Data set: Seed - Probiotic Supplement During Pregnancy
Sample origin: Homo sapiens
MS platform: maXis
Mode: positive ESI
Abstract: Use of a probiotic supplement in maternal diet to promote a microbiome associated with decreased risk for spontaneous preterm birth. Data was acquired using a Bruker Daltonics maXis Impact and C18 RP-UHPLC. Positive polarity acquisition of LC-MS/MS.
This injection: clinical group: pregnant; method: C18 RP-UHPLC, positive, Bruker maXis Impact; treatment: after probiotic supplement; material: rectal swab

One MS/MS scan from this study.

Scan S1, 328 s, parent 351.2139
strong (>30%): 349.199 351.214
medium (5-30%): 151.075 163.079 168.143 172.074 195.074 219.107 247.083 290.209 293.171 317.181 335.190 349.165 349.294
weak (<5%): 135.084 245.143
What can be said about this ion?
Best ion formula, uncertain: C18H32NaO5+. This spectrum alone may not be enough to confirm it.
